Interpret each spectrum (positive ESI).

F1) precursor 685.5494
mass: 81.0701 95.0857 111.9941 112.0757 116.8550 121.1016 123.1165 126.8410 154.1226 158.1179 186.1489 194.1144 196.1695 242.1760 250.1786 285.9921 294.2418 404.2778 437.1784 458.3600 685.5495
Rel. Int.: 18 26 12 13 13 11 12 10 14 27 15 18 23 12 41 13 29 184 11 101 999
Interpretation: By mass alone: 158.1179 C8H16NO2+, 154.1226 C9H16NO+, 123.1165 C9H15+, 121.1016 C9H13+, 112.0757 C6H10NO+, 95.0857 C7H11+, 81.0701 C6H9+. No confident formula. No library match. Eluted at 11.9 min.

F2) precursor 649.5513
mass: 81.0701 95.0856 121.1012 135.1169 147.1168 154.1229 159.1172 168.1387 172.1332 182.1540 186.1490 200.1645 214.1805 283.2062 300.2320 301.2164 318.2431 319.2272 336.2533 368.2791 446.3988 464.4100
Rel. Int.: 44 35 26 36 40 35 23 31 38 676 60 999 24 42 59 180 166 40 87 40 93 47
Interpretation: Best ion formula, uncertain: C39H73N2O5+. Confidence 0.53. Eluted at 12.0 min.
Assigned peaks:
  81.0701: C6H9+
  147.1168: C11H15+
  182.1540: C11H20NO+
  186.1490: C10H20NO2+
  200.1645: C11H22NO2+
  283.2062: C20H27O+
  300.2320: C20H30NO+
  301.2164: C20H29O2+
  318.2431: C20H32NO2+
  319.2272: C20H31O3+
  336.2533: C20H34NO3+
  368.2791: C21H38NO4+
  446.3988: C29H52NO2+
  464.4100: C29H54NO3+

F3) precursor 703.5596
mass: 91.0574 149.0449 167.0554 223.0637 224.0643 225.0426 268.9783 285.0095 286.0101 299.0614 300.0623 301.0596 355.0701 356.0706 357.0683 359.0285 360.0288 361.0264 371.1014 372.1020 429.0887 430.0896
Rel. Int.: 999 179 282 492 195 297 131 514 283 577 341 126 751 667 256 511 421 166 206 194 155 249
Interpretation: By mass alone: 149.0449 C5H9O5+. No confident formula. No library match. Eluted at 12.1 min.

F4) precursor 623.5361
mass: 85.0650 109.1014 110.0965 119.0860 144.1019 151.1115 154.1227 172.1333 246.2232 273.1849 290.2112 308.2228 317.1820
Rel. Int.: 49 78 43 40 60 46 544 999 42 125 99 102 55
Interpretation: Formula candidates: C37H71N2O5+ (score 0.81, explains 90%). Assuming C37H71N2O5+: main product ions: 308.2228 C18H30NO3+, 290.2112 C18H28NO2+, 273.1849 C18H25O2+, 172.1333 C9H18NO2+, 154.1227 C9H16NO+, 151.1115 C10H15O+, 144.1019 C7H14NO2+, 119.0860 C9H11+, 110.0965 C7H12N+, 109.1014 C8H13+, 85.0650 C5H9O+. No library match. Eluted at 12.2 min.

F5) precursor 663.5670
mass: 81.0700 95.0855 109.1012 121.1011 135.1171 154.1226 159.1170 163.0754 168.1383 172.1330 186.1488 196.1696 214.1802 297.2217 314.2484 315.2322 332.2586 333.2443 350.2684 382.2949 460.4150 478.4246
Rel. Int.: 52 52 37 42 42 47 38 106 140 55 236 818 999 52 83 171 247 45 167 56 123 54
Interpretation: Formula candidates: C40H75N2O5+ (score 0.77, explains 100%). Assuming C40H75N2O5+: peaks explained: 478.4246 C30H56NO3+, 460.4150 C30H54NO2+, 382.2949 C22H40NO4+, 350.2684 C21H36NO3+, 332.2586 C21H34NO2+, 315.2322 C21H31O2+, 314.2484 C21H32NO+, 297.2217 C21H29O+, 214.1802 C12H24NO2+, 196.1696 C12H22NO+, 186.1488 C10H20NO2+, 172.1330 C9H18NO2+, 168.1383 C10H18NO+, 163.0754 C10H11O2+, 154.1226 C9H16NO+, 135.1171 C10H15+, 121.1011 C9H13+, 95.0855 C7H11+, 81.0700 C6H9+. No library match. Eluted at 12.2 min.

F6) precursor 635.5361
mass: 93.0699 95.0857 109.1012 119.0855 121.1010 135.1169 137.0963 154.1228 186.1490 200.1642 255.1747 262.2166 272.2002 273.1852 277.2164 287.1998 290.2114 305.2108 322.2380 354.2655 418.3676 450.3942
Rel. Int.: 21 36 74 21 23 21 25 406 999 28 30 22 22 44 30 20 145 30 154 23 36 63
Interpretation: Formula candidates: C38H71N2O5+ (score 0.77, explains 97%). Assuming C38H71N2O5+: main product ions: 450.3942 C28H52NO3+, 322.2380 C19H32NO3+, 290.2114 C18H28NO2+, 273.1852 C18H25O2+, 186.1490 C10H20NO2+, 154.1228 C9H16NO+, 109.1012 C8H13+. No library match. Eluted at 12.2 min.

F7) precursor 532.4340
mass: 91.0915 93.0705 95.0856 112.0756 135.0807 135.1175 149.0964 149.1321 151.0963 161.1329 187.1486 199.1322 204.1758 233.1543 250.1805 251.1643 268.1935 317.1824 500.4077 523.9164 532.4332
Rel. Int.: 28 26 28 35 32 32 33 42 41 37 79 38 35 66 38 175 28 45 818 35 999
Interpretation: Best ion formula, uncertain: C31H59NNaO4+. This ion alone may not settle the call. Confidence 0.73. Eluted at 12.5 min.
Assigned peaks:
  112.0756: C6H10NO+
  149.0964: C10H13O+
  149.1321: C11H17+
  151.0963: C6H15O4+
  161.1329: C12H17+
  187.1486: C14H19+
  199.1322: C11H19O3+
  233.1543: C15H21O2+
  250.1805: C15H24NO2+
  251.1643: C15H23O3+
  500.4077: C30H55NNaO3+ loss of CH4O
  532.4332: C31H59NNaO4+ precursor

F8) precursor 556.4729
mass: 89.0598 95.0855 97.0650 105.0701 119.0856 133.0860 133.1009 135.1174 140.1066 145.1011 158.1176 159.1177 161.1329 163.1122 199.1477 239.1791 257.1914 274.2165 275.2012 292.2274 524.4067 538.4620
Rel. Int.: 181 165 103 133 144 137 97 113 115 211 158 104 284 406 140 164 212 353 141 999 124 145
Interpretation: Best ion formula, uncertain: C36H62NO3+. Confidence 0.59. Eluted at 12.5 min.
Assigned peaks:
  95.0855: C7H11+
  97.0650: C6H9O+
  105.0701: C8H9+
  119.0856: C9H11+
  133.1009: C10H13+
  135.1174: C10H15+
  140.1066: C8H14NO+
  145.1011: C11H13+
  158.1176: C8H16NO2+
  159.1177: C12H15+
  161.1329: C12H17+
  163.1122: C11H15O+
  199.1477: C15H19+
  239.1791: C18H23+
  274.2165: C18H28NO+
  275.2012: C18H27O2+
  292.2274: C18H30NO2+
  538.4620: C36H60NO2+ loss of H2O

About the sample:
Source given for the study: environmental samples
Mass spectrometer: Q Exactive
Study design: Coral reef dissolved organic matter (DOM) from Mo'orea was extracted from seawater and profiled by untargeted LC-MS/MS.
Setting: coral reef, Mo'orea
Material: seawater DOM (PPL extract)
Method: Q Exactive LC-MS/MS, PPL extract
Dataset: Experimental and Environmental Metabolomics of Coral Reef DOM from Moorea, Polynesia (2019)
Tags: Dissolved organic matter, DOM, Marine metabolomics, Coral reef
